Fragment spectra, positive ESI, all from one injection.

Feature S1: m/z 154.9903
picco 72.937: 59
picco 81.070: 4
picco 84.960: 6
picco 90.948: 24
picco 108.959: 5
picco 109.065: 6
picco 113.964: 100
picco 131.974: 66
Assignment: Reads as inorganic or metal-containing ion. Confidence 0.80. Elutes at 3.3 min.

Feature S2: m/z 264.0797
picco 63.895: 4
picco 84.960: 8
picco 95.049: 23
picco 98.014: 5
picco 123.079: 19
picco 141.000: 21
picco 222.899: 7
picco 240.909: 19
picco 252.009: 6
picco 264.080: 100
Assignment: Tentative composition C12H14N3O2S+. Confidence 0.53. Elutes at 3.3 min.
Ranked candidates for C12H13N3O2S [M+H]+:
  N-(4,6-dimethylpyrimidin-2-yl)benzenesulfonamide, Cc1cc(C)nc(NS(=O)(=O)c2ccccc2)n1: 0.22
  N,N-bis(2-cyanoethyl)benzenesulfonamide, N#CCCN(CCC#N)S(=O)(=O)c1ccccc1: 0.10
  not listed: 0.68
Fragment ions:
  264.080: C12H14N3O2S+ precursor
  141.000: C6H5O2S+ loss of C6H9N3
  123.079: C6H9N3+•
  95.049: C6H7O+ loss of C6H7N3OS

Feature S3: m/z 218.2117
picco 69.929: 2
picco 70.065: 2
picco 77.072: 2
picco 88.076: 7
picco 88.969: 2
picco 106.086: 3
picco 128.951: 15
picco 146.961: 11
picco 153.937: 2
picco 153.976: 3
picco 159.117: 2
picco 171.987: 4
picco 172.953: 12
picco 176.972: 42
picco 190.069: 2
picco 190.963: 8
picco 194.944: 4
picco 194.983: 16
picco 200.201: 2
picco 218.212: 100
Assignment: The ion is C12H28NO2+. A better scan would help confirm this. Elutes at 3.3 min.

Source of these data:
Instrument: Q Exactive
Preparation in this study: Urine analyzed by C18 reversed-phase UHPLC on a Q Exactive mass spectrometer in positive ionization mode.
Method: C18 RP-UHPLC positive mode, Q Exactive
Run type: standard
Material: standard mix
Dataset: SEED Grants - - Urine
